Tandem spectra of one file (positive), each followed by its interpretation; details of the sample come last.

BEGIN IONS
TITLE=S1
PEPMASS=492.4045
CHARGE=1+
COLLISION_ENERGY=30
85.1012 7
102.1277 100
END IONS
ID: Tentative composition C30H54NO4+. Confidence 0.72. tR 705 s.
Fragment ions: m/z 102.1277 C6H16N+ | m/z 85.1012 C6H13+

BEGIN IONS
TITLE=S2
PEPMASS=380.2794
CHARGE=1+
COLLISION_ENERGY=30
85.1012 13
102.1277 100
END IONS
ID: Tentative composition C22H38NO4+. Confidence 0.82. tR 705 s.
Fragment ions: m/z 102.1277 C6H16N+ | m/z 85.1012 C6H13+

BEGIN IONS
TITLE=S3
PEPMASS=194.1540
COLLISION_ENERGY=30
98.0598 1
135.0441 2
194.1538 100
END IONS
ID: Tentative composition C12H20NO+. tR 705 s.

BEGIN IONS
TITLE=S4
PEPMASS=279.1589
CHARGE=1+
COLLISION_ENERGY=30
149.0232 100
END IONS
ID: Tentatively Dibutyl phthalate, CCCCOC(=O)c1ccccc1C(=O)OCCCC or a related isomer (C16H22O4, [M+H]+). Class: Benzene and substituted derivatives. Confidence 0.57. tR 705 s.
Candidates for C16H22O4 [M+H]+, with the chance of each: Dibutyl phthalate, CCCCOC(=O)c1ccccc1C(=O)OCCCC 0.44 | Diisobutyl phthalate, CC(C)COC(=O)c1ccccc1C(=O)OCC(C)C 0.06 | Octyl hydrogen phthalate, CCCCCCCCOC(=O)c1ccccc1C(=O)O 0.05 | none of these 0.45
Fragment ions: m/z 149.0232 C8H5O3+ (loss of C8H18O)

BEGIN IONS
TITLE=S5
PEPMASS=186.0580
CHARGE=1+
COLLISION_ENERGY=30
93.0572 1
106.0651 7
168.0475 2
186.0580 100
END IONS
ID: Tentative composition C8H12NO2S+. This spectrum alone may not be enough to confirm it. Confidence 0.73. tR 706 s.
Fragment ions: m/z 186.0580 precursor | m/z 168.0475 C8H10NOS+ (loss of H2O) | m/z 106.0651 C7H8N+ (loss of CH4O2S) | m/z 93.0572 C6H7N+•

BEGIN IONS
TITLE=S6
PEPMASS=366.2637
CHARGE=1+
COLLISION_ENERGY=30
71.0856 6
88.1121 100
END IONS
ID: Tentative composition C21H36NO4+. Confidence 0.90. tR 707 s.
Fragment ions: m/z 88.1121 C5H14N+ | m/z 71.0856 C5H11+

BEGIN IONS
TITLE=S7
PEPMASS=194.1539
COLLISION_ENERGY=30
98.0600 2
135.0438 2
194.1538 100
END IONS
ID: Tentative composition C12H20NO+. Confidence 0.63. tR 708 s.
Fragment ions: m/z 194.1538 precursor | m/z 98.0600 C5H8NO+ (loss of C7H12)

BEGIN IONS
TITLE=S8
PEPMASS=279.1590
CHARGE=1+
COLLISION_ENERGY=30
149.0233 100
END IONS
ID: Tentatively Dibutyl phthalate, CCCCOC(=O)c1ccccc1C(=O)OCCCC or a related isomer (C16H22O4, [M+H]+). Class: Benzene and substituted derivatives. Confidence 0.60. tR 708 s.
Candidates for C16H22O4 [M+H]+, with the chance of each: Dibutyl phthalate, CCCCOC(=O)c1ccccc1C(=O)OCCCC 0.44 | Diisobutyl phthalate, CC(C)COC(=O)c1ccccc1C(=O)OCC(C)C 0.06 | Octyl hydrogen phthalate, CCCCCCCCOC(=O)c1ccccc1C(=O)O 0.05 | none of these 0.45
Fragment ions: m/z 149.0233 C8H5O3+ (loss of C8H18O)

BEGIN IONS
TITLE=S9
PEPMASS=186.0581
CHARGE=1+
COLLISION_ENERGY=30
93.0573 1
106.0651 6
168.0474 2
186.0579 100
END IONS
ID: Tentative composition C8H12NO2S+. This spectrum alone may not be enough to confirm it. Confidence 0.82. tR 708 s.
Fragment ions: m/z 186.0579 precursor | m/z 168.0474 C8H10NOS+ (loss of H2O) | m/z 106.0651 C7H8N+ (loss of CH4O2S) | m/z 93.0573 C6H7N+•

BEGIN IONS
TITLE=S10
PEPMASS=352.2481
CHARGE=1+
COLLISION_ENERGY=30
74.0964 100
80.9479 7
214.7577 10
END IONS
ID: Tentative composition C20H34NO4+. Confidence 0.81. tR 709 s.
Fragment ions: m/z 74.0964 C4H12N+

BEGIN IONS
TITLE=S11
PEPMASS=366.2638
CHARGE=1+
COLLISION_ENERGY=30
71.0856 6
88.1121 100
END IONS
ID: Tentative composition C21H36NO4+. Confidence 0.90. tR 710 s.
Fragment ions: m/z 88.1121 C5H14N+ | m/z 71.0856 C5H11+

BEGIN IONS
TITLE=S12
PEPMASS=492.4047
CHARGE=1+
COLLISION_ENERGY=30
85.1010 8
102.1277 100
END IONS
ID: Tentative composition C30H54NO4+. Confidence 0.69. tR 710 s.
Fragment ions: m/z 102.1277 C6H16N+ | m/z 85.1010 C6H13+

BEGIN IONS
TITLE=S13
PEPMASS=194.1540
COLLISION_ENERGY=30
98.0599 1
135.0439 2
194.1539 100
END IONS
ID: Tentative composition C12H20NO+. tR 710 s.

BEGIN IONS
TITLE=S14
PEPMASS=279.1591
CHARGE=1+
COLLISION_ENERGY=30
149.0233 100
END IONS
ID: Tentatively Dibutyl phthalate, CCCCOC(=O)c1ccccc1C(=O)OCCCC or a related isomer (C16H22O4, [M+H]+). Class: Benzene and substituted derivatives. Confidence 0.57. tR 711 s.
Candidates for C16H22O4 [M+H]+, with the chance of each: Dibutyl phthalate, CCCCOC(=O)c1ccccc1C(=O)OCCCC 0.44 | Diisobutyl phthalate, CC(C)COC(=O)c1ccccc1C(=O)OCC(C)C 0.06 | Octyl hydrogen phthalate, CCCCCCCCOC(=O)c1ccccc1C(=O)O 0.05 | none of these 0.45
Fragment ions: m/z 149.0233 C8H5O3+ (loss of C8H18O)

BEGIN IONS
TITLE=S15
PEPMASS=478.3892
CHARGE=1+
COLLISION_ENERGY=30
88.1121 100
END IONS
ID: Tentative composition C29H52NO4+. Confidence 0.81. tR 711 s.
Fragment ions: m/z 88.1121 C5H14N+

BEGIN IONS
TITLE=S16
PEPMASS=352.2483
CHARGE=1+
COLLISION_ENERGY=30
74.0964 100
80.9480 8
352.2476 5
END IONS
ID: Tentative composition C20H34NO4+. This scan alone may not settle the call. Confidence 0.90. tR 711 s.
Fragment ions: m/z 352.2476 precursor | m/z 74.0964 C4H12N+

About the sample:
Organism: Homo sapiens
Mass spectrometer: Thermo Q Exactive HF hybrid Orbitrap
Run details: treatment: fatty acid supplementation; material: iPSC-derived cardiomyocytes; method: reversed phase C18, positive mode; time: 6 days; mass range: lowmz; genotype: HADHA knockout
Data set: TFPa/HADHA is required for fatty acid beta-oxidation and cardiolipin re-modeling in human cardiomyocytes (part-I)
